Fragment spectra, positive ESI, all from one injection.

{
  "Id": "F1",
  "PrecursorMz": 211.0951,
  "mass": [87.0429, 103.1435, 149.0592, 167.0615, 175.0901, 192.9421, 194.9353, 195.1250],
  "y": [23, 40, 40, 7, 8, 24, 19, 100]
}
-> Best ion formula, uncertain: C11H15O4+. This scan alone may not settle the call. Much of the strong signal is not assigned to this ion. It comes off at 1.4 min.

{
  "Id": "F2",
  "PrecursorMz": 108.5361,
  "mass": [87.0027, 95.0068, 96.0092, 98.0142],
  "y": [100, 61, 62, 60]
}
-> Reads as inorganic or metal-containing ion. This scan alone may not settle the call. It comes off at 1.4 min.

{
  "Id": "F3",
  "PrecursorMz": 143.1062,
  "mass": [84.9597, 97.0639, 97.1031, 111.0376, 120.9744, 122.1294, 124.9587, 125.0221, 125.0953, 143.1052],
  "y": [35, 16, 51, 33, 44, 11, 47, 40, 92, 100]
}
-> Likely formula C8H14O2 ([M+H]+, ion C8H15O2+). It comes off at 1.4 min.

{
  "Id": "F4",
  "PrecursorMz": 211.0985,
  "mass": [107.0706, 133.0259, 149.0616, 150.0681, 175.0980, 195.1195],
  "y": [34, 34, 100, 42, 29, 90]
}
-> Best ion formula, uncertain: C11H15O4+. This scan alone may not settle the call. Much of the strong signal is not assigned to this ion. It comes off at 1.4 min.

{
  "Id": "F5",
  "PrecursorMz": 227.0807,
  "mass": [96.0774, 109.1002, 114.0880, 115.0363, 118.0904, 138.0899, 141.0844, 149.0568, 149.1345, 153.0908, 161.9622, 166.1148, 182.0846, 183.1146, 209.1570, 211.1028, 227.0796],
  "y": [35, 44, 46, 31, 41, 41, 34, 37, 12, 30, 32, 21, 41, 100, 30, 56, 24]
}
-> Ion formula C11H12N2NaO2+; adduct and structure open. This ion alone may not settle the call. Much of the strong signal is not assigned to this ion. It comes off at 1.5 min.

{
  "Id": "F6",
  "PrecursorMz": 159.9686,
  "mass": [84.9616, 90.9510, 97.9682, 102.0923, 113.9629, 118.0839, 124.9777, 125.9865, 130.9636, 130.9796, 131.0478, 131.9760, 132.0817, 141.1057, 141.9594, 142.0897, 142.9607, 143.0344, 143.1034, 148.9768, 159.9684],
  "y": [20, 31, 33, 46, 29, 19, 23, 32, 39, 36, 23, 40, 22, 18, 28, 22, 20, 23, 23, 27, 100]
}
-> Best ion formula, uncertain: C4H2NO4S+. This scan alone may not settle the call. Much of the strong signal is not assigned to this ion. It comes off at 1.5 min.

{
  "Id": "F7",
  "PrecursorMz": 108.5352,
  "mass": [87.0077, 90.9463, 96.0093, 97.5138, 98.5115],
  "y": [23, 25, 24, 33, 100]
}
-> Reads as inorganic or metal-containing ion. This scan alone may not settle the call. It comes off at 1.5 min.

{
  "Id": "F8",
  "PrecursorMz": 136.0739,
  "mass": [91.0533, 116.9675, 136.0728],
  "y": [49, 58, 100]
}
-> Ion formula C6H11NNaO+; adduct and structure open. This ion alone may not settle the call. It comes off at 1.5 min.

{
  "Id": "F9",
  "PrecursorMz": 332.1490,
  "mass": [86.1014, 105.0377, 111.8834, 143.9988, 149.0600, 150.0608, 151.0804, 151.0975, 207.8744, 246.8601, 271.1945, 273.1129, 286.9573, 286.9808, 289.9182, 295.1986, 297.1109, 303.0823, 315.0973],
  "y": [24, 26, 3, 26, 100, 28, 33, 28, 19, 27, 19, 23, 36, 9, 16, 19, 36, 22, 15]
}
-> Best ion formula, uncertain: C18H22NO5+. Much of the strong signal is not assigned to this ion. It comes off at 1.5 min.

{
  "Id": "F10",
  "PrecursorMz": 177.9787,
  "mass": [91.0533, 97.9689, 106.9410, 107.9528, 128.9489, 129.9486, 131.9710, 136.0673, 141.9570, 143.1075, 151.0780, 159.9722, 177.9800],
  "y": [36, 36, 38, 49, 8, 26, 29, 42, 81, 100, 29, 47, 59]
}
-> Best ion formula, uncertain: C4H4NO5S+. This ion alone may not settle the call. Much of the strong signal is not assigned to this ion. It comes off at 1.5 min.

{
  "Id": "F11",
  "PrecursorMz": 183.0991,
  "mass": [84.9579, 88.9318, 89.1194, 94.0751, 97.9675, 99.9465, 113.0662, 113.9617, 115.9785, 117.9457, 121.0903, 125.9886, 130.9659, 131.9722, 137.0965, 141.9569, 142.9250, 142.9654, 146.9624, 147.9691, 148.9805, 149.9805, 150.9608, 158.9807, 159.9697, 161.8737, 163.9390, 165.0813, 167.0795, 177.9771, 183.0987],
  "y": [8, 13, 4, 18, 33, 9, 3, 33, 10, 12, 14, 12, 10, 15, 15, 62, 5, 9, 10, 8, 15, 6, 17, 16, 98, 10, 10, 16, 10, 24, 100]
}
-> Reads as inorganic or metal-containing ion. It comes off at 1.6 min.

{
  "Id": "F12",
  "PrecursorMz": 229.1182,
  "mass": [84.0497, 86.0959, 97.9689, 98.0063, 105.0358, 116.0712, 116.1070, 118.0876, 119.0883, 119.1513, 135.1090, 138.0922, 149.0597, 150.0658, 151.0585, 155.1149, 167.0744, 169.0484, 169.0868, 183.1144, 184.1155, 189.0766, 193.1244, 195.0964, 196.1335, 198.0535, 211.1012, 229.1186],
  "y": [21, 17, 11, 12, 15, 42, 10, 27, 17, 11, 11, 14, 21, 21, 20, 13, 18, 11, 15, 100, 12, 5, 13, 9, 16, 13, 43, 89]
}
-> Ion formula C10H17N2O4+; adduct and structure open. This scan alone may not settle the call. It comes off at 1.7 min.

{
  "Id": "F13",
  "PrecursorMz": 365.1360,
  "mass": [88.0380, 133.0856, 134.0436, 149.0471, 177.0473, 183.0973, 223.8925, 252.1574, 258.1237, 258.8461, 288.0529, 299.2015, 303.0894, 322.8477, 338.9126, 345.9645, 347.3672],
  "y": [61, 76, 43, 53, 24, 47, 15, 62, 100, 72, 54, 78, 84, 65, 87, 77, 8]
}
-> Best ion formula, uncertain: C20H22NaO5+. This ion alone may not settle the call. Much of the strong signal is not assigned to this ion. It comes off at 1.7 min.

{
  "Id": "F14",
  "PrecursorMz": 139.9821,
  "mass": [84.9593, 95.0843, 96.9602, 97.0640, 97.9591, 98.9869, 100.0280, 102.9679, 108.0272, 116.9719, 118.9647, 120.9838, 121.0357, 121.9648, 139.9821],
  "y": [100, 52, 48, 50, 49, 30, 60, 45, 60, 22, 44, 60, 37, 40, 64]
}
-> Reads as inorganic or metal-containing ion. This scan alone may not settle the call. It comes off at 1.7 min.

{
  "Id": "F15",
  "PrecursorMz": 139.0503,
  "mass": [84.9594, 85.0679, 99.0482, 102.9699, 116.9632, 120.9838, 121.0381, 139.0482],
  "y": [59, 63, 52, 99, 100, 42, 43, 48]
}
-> Likely formula C6H6N2O2 ([M+H]+, ion C6H7N2O2+). Much of the strong signal is not assigned to this ion. It comes off at 1.7 min.

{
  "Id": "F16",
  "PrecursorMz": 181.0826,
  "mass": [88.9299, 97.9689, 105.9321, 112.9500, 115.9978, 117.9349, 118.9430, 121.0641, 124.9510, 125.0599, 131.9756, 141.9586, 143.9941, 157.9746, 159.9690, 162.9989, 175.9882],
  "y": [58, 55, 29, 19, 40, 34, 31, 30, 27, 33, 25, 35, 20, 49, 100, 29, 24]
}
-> Best ion formula, uncertain: C8H14NaO3+. This ion alone may not settle the call. Much of the strong signal is not assigned to this ion. It comes off at 1.7 min.

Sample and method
Organism: Homo sapiens
MS platform: maXis
Study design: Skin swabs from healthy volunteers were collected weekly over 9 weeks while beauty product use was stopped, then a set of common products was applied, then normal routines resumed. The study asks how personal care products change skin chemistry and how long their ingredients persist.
This injection: method: C18 positive ESI, maXis Q-TOF; material: skin swab, Arm; treatment: personal products resumed; clinical group: healthy; time: week 9
Data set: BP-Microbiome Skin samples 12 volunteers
